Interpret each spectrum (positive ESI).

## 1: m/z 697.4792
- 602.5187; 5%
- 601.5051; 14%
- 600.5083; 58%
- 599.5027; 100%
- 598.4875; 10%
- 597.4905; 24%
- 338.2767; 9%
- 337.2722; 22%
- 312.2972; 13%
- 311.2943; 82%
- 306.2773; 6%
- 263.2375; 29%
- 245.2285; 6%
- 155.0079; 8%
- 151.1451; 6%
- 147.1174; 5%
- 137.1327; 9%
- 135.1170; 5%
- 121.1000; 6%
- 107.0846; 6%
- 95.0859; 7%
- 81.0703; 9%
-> Tentatively the lipid PA 36:4 (C39H69O8P, [M+H]+). Retention time: 486 s.
Peaks:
  81.0703 C6H9+
  95.0859 C7H11+
  135.1170 C10H15+
  137.1327 C10H17+
  147.1174 C11H15+
  263.2375 C18H31O+
  311.2943 C20H39O2+
  597.4905 C39H65O4+ loss of H5O4P
  599.5027 C39H67O4+ loss of H3PO4

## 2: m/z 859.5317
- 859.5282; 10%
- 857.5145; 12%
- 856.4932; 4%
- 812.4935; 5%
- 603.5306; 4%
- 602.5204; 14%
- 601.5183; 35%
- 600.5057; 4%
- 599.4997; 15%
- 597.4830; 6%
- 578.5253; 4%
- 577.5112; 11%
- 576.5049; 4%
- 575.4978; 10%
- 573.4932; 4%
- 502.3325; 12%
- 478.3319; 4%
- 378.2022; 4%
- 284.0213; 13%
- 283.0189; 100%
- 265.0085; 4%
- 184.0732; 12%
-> Ion formula C45H80O13P+; adduct and structure open. This scan alone may not settle the call. Retention time: 487 s.

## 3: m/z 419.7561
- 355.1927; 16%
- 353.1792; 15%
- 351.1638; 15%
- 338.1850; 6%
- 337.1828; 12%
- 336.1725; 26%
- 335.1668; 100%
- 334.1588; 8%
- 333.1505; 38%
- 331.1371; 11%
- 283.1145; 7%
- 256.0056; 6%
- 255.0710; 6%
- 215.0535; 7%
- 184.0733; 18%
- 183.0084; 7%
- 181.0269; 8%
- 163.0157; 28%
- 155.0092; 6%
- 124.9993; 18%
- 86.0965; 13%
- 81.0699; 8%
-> No formula scored well. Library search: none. Retention time: 492 s.

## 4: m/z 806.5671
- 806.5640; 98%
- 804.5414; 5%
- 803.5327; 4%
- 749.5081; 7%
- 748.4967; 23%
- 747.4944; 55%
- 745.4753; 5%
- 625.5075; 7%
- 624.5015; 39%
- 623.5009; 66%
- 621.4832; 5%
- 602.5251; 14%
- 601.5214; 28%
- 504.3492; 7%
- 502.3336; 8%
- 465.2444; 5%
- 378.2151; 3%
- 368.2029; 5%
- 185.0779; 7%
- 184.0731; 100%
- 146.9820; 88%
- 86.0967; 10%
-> Precursor loses C3H9N to 747.4944. No formula scored well. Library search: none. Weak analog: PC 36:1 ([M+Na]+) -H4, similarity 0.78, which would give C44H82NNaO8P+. Retention time: 493 s.

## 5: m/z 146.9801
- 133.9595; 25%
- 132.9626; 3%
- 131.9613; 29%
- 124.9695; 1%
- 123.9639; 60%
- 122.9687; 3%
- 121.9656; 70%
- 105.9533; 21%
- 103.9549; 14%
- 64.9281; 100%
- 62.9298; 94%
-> Likely inorganic or metal-containing ion. Retention time: 493 s.

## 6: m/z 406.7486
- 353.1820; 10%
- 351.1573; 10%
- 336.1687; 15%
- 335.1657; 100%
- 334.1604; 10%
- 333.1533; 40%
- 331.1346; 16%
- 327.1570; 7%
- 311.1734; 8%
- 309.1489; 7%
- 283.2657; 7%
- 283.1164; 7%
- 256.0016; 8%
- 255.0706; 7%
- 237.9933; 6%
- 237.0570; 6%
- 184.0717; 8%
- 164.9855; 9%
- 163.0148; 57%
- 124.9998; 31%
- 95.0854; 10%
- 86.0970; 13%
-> No formula scored well. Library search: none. Retention time: 494 s.

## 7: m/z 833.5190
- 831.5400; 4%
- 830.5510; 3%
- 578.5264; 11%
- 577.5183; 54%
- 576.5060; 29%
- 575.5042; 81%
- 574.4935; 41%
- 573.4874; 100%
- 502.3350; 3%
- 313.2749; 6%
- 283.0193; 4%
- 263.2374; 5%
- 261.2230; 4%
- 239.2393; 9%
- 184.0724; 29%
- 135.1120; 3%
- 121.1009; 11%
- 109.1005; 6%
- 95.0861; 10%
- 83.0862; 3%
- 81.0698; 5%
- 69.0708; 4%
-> Ion C43H78O13P+, likely [M+H]+ of C43H77O13P; structure open. Likely class: Glycerophospholipids. Retention time: 496 s.
Peaks:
  69.0708 C5H9+
  81.0698 C6H9+
  95.0861 C7H11+
  109.1005 C8H13+
  121.1009 C9H13+
  184.0724 C9H12O4+•
  263.2374 C18H31O+
  313.2749 C19H37O3+
  573.4874 C37H65O4+
  575.5042 C37H67O4+
  577.5183 C37H69O4+

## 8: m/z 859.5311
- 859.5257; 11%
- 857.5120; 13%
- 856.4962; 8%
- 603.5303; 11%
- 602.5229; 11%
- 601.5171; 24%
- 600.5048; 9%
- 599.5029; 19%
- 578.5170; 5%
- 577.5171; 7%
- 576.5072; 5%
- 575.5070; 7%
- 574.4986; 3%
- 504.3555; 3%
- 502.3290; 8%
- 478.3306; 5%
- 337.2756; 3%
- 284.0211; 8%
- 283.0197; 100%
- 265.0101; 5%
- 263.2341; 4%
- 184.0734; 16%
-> Probably PI 34:1, C43H81O13P, as [M+Na]+. This scan alone may not settle the call. Retention time: 496 s.
Peaks:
  184.0734 C9H12O4+•
  283.0197 C6H13NaO9P+
  603.5303 C37H72NaO4+
  859.5257 C43H81NaO13P+ precursor

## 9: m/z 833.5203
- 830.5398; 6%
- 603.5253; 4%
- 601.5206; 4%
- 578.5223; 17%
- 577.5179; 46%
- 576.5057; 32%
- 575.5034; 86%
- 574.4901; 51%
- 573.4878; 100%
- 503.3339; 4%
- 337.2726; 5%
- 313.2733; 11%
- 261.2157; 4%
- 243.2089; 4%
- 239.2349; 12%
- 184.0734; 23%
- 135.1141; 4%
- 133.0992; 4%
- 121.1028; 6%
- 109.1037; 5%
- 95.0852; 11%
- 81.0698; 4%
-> Ion C43H78O13P+, likely [M+H]+ of C43H77O13P; structure open. Likely class: Glycerophospholipids. Retention time: 497 s.
Peaks:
  95.0852 C7H11+
  184.0734 C9H12O4+•
  313.2733 C19H37O3+
  337.2726 C21H37O3+
  573.4878 C37H65O4+
  575.5034 C37H67O4+
  577.5179 C37H69O4+

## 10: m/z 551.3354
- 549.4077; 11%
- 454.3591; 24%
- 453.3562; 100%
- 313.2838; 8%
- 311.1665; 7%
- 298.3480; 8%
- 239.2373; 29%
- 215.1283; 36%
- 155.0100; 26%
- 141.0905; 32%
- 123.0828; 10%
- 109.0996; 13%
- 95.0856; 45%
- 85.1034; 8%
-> Tentatively the lipid PA 24:1;O (C27H51O9P, [M+H]+). Retention time: 505 s.
Peaks:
  95.0856 C7H11+
  141.0905 C8H13O2+
  155.0100 C3H8O5P+
  215.1283 C11H19O4+
  239.2373 C16H31O+
  453.3562 C27H49O5+ loss of H3PO4

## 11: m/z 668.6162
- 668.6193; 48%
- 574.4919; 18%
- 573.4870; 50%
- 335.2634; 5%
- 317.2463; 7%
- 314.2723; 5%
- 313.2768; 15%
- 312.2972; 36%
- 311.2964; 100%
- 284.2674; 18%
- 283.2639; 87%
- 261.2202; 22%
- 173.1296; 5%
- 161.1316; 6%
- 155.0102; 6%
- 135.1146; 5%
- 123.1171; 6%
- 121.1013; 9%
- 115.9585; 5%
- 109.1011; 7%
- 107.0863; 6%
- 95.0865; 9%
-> Ion formula C41H82NO5+; adduct and structure open. Retention time: 506 s.

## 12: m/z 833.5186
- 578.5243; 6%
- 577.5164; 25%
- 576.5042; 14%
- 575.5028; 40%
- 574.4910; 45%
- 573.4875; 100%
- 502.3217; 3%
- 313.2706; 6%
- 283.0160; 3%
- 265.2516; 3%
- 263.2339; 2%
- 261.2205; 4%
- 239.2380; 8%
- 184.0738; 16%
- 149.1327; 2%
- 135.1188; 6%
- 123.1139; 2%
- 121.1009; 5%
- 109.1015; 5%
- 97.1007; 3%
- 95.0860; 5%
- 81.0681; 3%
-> Ion C43H78O13P+, likely [M+H]+ of C43H77O13P; structure open. Likely class: Glycerophospholipids. Retention time: 507 s.
Peaks:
  95.0860 C7H11+
  109.1015 C8H13+
  121.1009 C9H13+
  184.0738 C9H12O4+•
  239.2380 C16H31O+
  573.4875 C37H65O4+
  575.5028 C37H67O4+

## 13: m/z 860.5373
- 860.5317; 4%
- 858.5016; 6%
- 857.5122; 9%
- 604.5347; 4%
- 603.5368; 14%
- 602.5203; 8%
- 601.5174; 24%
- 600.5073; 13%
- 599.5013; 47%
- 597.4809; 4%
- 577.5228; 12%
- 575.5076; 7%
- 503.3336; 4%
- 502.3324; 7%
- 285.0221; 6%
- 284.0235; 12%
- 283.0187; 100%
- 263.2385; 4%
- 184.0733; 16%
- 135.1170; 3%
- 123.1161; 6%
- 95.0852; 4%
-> Probably PI 34:1, C43H81O13P, as [M+Na]+. The selected precursor is its M+1 isotope peak. Retention time: 509 s.

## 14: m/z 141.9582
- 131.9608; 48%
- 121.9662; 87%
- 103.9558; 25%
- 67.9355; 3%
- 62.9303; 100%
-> Likely inorganic or metal-containing ion. Retention time: 512 s.

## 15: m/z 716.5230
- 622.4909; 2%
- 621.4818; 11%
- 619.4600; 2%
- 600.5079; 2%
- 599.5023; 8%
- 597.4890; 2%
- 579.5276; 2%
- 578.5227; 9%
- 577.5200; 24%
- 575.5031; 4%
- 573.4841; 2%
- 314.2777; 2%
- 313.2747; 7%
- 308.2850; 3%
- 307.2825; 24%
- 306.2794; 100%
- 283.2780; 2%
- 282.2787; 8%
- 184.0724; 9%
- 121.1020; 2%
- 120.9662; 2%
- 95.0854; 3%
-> [M+H]+ of C39H74NO8P; a weak lead is LNAPE 16:0/N-18:2, CCCCCC=CCC=CCCCCCCCC(=O)NCCOP(=O)(O)OCC(O)COC(=O)CCCCCCCCCCCCCCC or something close to it. Retention time: 517 s.
Peaks:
  184.0724 C5H15NO4P+
  282.2787 C18H36NO+
  306.2794 C20H36NO+
  313.2747 C19H37O3+
  575.5031 C37H67O4+ loss of C2H8NO4P
  577.5200 C37H69O4+ loss of C2H6NO4P
Possible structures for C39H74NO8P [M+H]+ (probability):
  LNAPE 16:0/N-18:2, CCCCCC=CCC=CCCCCCCCC(=O)NCCOP(=O)(O)OCC(O)COC(=O)CCCCCCCCCCCCCCC: 0.67
  CCCCCC=CCC=CCCCCCCCC(=O)NCCOP(=O)(O)OCC(COCCCCCCCCCCCCCC)OC(C)=O: 0.08
  CCCCCC=CCC=CCCCCCCCC(=O)NCCOP(=O)(O)OCC(COCCCCCCCCCCC(C)C)OC(=O)CC: 0.04
  none of these: 0.21

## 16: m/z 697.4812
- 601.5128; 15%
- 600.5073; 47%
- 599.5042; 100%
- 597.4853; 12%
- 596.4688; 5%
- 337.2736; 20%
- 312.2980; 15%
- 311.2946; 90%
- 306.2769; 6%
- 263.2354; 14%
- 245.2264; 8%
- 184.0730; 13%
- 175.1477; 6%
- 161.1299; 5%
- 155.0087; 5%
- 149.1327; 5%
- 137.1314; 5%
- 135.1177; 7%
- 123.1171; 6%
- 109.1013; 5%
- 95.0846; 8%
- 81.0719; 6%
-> Ion C39H70O8P+, likely [M+H]+ of C39H69O8P; structure open. Retention time: 519 s.
Peaks:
  95.0846 C7H11+
  109.1013 C8H13+
  123.1171 C9H15+
  135.1177 C10H15+
  149.1327 C11H17+
  175.1477 C13H19+
  184.0730 C9H12O4+•
  245.2264 C18H29+
  311.2946 C20H39O2+
  337.2736 C21H37O3+
  599.5042 C39H67O4+ loss of H3PO4

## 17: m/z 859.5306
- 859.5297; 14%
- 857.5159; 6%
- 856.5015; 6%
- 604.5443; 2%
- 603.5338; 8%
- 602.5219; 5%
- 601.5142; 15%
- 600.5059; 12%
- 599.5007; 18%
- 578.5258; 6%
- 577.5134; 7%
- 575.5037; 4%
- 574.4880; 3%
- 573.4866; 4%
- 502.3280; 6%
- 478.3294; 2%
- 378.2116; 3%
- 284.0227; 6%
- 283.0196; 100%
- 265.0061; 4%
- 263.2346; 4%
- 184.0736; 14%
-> Probably PI 34:1, C43H81O13P, as [M+Na]+. This scan alone may not settle the call. Retention time: 519 s.
Peaks:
  184.0736 C9H12O4+•
  283.0196 C6H13NaO9P+
  599.5007 C37H68NaO4+
  859.5297 C43H81NaO13P+ precursor

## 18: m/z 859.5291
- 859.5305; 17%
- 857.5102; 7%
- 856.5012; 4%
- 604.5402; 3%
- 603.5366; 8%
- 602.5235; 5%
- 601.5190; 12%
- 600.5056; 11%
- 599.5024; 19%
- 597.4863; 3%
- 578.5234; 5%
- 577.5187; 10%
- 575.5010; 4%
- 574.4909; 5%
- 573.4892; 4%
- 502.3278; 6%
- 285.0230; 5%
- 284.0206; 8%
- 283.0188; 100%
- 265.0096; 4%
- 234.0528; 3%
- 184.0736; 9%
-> Ion formula C45H80O13P+; adduct and structure open. This scan alone may not settle the call. Retention time: 522 s.

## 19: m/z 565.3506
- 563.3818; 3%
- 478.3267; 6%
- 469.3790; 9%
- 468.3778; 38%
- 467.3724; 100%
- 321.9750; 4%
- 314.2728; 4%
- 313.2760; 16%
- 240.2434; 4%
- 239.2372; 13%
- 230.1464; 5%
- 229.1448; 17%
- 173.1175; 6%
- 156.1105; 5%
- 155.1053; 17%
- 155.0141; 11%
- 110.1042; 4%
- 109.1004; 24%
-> Tentatively the lipid PA 25:1;O (C28H53O9P, [M+H]+). This ion alone may not settle the call. Retention time: 523 s.
Peaks:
  109.1004 C8H13+
  173.1175 C9H17O3+
  239.2372 C16H31O+
  467.3724 C28H51O5+ loss of H3PO4

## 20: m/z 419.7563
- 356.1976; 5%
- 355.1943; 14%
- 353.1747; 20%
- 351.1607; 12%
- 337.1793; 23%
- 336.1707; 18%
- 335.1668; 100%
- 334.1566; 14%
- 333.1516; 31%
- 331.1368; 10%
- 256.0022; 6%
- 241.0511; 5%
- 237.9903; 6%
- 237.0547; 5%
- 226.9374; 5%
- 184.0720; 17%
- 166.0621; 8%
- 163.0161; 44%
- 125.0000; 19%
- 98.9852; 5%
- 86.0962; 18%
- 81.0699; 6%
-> No formula scored well. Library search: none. Retention time: 525 s.

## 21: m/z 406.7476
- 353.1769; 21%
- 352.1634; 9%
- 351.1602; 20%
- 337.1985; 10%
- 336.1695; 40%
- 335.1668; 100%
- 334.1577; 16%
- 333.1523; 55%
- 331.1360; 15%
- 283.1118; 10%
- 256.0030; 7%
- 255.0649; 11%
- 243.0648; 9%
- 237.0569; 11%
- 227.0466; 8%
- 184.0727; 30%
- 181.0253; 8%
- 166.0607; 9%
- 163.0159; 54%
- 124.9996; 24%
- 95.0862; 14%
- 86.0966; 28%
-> No formula scored well. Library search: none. Retention time: 526 s.

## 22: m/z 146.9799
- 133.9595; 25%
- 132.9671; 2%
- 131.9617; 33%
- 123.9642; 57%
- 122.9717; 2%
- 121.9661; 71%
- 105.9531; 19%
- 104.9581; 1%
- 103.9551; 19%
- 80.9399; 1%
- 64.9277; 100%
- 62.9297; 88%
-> Likely inorganic or metal-containing ion. Retention time: 526 s.

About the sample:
Acquired on: maXis
Sample metadata: blank or medium control
Sample: extract: ethanol; material: food; method: C18 RP-UPLC, Bruker maXis Impact QTOF
Study: ONR - Human Diet - QTOF
